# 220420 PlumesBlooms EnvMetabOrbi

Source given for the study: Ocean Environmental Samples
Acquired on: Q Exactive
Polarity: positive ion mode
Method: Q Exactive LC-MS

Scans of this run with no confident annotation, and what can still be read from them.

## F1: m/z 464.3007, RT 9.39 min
MZ 107.0856 INT 622 <C8H11+>, MZ 109.1013 INT 920 <C8H13+>, MZ 112.1122 INT 980 <C7H14N+>, MZ 121.1012 INT 797 <C9H13+>, MZ 135.1168 INT 834 <C10H15+>, MZ 151.1118 INT 708 <C10H15O+>, MZ 171.1168 INT 598 <C13H15+>, MZ 185.1324 INT 611 <C14H17+>, MZ 428.2796 INT 1000 <C26H38NO4+>, MZ 446.2857 INT 582
Interpretation: Likely formula C26H41NO6 ([M+H]+, ion C26H42NO6+).

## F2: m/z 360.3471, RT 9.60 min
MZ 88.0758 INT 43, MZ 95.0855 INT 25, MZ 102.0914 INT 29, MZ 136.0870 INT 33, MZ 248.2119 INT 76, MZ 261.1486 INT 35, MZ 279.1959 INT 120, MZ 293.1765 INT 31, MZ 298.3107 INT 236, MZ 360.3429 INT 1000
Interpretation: By mass alone: 136.0870 C7H10N3+, 102.0914 C5H12NO+, 95.0855 C7H11+, 88.0758 C4H10NO+. Formula: undetermined. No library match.

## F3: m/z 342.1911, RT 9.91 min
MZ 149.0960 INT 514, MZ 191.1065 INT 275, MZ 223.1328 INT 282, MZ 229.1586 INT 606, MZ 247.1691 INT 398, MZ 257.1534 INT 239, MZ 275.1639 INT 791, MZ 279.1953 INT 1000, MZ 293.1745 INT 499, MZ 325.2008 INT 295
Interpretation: Ion formula probably C17H28NO6+.

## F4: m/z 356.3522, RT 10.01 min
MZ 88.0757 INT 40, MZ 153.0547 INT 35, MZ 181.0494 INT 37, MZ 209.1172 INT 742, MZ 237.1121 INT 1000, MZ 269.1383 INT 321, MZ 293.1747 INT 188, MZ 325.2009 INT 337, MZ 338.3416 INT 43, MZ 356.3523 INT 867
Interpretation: Ion formula probably C22H46NO2+. Another ion of the same compound would help confirm this. Much of the strong signal is not assigned to this ion.

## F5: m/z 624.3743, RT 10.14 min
MZ 83.0493 INT 405 <C5H7O+>, MZ 163.1119 INT 402 <C11H15O+>, MZ 219.1744 INT 793 <C15H23O+>, MZ 267.1226 INT 957 <C14H19O5+>, MZ 311.1491 INT 612 <C16H23O6+>, MZ 323.1857 INT 553 <C18H27O5+>, MZ 459.2016 INT 1000, MZ 477.2121 INT 717, MZ 515.2642 INT 445, MZ 533.2747 INT 456
Interpretation: Likely formula C33H50O10 ([M+NH4]+, ion C33H54NO10+).

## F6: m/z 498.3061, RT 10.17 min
MZ 107.0491 INT 183 <C7H7O+>, MZ 149.0598 INT 213 <C9H9O2+>, MZ 163.1117 INT 344 <C11H15O+>, MZ 219.1744 INT 531 <C15H23O+>, MZ 267.1227 INT 783 <C14H19O5+>, MZ 323.1854 INT 621 <C18H27O5+>, MZ 337.1282 INT 263, MZ 351.1437 INT 329, MZ 369.1544 INT 1000 <C18H25O8+>, MZ 407.2061 INT 182
Interpretation: Ion formula probably C26H44NO8+.

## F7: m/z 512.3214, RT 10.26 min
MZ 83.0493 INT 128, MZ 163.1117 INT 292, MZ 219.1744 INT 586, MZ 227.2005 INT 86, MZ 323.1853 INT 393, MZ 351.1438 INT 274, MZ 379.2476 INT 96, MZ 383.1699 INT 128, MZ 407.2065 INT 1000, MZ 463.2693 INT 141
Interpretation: By mass alone: 163.1117 C11H15O+, 83.0493 C5H7O+. Formula: undetermined. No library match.

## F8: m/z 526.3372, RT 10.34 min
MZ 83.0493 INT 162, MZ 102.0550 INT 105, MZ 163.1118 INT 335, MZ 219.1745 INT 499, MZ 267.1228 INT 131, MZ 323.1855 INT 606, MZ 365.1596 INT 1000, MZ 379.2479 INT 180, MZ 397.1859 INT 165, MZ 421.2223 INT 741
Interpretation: By mass alone: 163.1118 C11H15O+, 102.0550 C4H8NO2+, 83.0493 C5H7O+. Formula: undetermined. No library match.

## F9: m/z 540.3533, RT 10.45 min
MZ 83.0493 INT 106 <C5H7O+>, MZ 149.0598 INT 83 <C9H9O2+>, MZ 163.1118 INT 321 <C11H15O+>, MZ 219.1745 INT 424 <C15H23O+>, MZ 267.1228 INT 405 <C14H19O5+>, MZ 323.1855 INT 1000 <C18H27O5+>, MZ 379.1754 INT 551, MZ 379.2485 INT 203 <C22H35O5+>, MZ 411.2016 INT 325 <C21H31O8+>, MZ 435.2380 INT 359
Interpretation: Ion formula probably C29H50NO8+.

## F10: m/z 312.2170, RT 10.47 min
MZ 137.0961 INT 85 <C9H13O+>, MZ 165.0911 INT 575 <C10H13O2+>, MZ 179.1069 INT 101 <C11H15O2+>, MZ 196.1050 INT 56, MZ 207.1017 INT 1000, MZ 225.1123 INT 81 <C12H17O4+>, MZ 239.1279 INT 562 <C13H19O4+>, MZ 263.1648 INT 42 <C16H23O3+>, MZ 280.1631 INT 33, MZ 295.1909 INT 61 <C17H27O4+>
Interpretation: Likely formula C17H26O4 ([M+NH4]+, ion C17H30NO4+).

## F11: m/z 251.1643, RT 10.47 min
MZ 135.0804 INT 312 <C9H11O+>, MZ 153.0910 INT 357 <C9H13O2+>, MZ 167.0341 INT 408, MZ 177.0911 INT 351 <C11H13O2+>, MZ 195.1019 INT 273 <C11H15O3+>, MZ 205.0861 INT 260, MZ 209.1534 INT 409 <C13H21O2+>, MZ 223.0966 INT 669, MZ 233.0812 INT 300, MZ 251.1644 INT 1000 <C15H23O3+ (precursor)>
Interpretation: Ion formula C15H23O3+; adduct and structure open.
Candidates for C15H22O3 [M+H]+, with the chance of each: 16% 2-cis,4-trans-xanthoxin, CC(C=CC12OC1(C)CC(O)CC2(C)C)=CC=O | 84% something else

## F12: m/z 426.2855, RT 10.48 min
MZ 109.1012 INT 61 <C8H13+>, MZ 128.1071 INT 72, MZ 165.0912 INT 623 <C10H13O2+>, MZ 181.0496 INT 84 <C9H9O4+>, MZ 191.1069 INT 59 <C12H15O2+>, MZ 209.1173 INT 515 <C12H17O3+>, MZ 225.1121 INT 227 <C12H17O4+>, MZ 237.1123 INT 1000 <C13H17O4+>, MZ 293.1749 INT 481 <C17H25O4+>, MZ 409.2589 INT 157 <C23H37O6+>
Interpretation: Likely formula C23H36O6 ([M+NH4]+, ion C23H40NO6+).

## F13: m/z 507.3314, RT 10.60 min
MZ 83.0493 INT 63 <C5H7O+>, MZ 149.0598 INT 77 <C9H9O2+>, MZ 163.1118 INT 434 <C11H15O+>, MZ 189.0758 INT 110 <C8H13O5+>, MZ 219.1745 INT 689 <C15H23O+>, MZ 295.1177 INT 181 <C15H19O6+>, MZ 323.1851 INT 131 <C18H27O5+>, MZ 351.1802 INT 1000 <C19H27O6+>, MZ 407.2430 INT 231 <C23H35O6+>, MZ 507.3309 INT 91 <C29H47O7+ (precursor)>
Interpretation: Ion formula probably C29H47O7+.

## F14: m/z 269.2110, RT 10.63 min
MZ 95.0855 INT 188 <C7H11+>, MZ 153.1274 INT 1000 <C10H17O+>, MZ 181.1223 INT 355 <C11H17O2+>, MZ 211.1119 INT 188, MZ 226.1351 INT 198, MZ 227.1437 INT 261, MZ 237.1852 INT 309 <C15H25O2+>, MZ 239.1067 INT 259, MZ 254.1301 INT 497, MZ 269.2132 INT 200 <C16H29O3+ (precursor)>
Interpretation: Ion formula probably C16H29O3+.
Candidates for C16H28O3 [M+H]+, with the chance of each: 25% COC(C)(C)CCCC(C)CC=CC(C)=CC(=O)O | 11% CCCCCC(=O)OC1CC2(C(C)C)CCC1(C)O2 | 5% CC(C)(C)CC(=O)OC1CC2(C)CCC1C(C)(C)O2 | 4% CC(C)C12CCC(C)(O1)C(OC(=O)CC(C)(C)C)C2 | 55% something else

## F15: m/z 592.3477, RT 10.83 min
MZ 115.0390 INT 1000 <C5H7O3+>, MZ 165.0912 INT 374 <C10H13O2+>, MZ 205.1225 INT 208 <C13H17O2+>, MZ 209.1174 INT 124 <C12H17O3+>, MZ 219.1740 INT 116 <C15H23O+>, MZ 221.1169 INT 139 <C13H17O3+>, MZ 225.1130 INT 199 <C12H17O4+>, MZ 233.1540 INT 121 <C15H21O2+>, MZ 265.1801 INT 116 <C16H25O3+>, MZ 267.1230 INT 167 <C14H19O5+>
Interpretation: Ion formula probably C32H50NO9+.
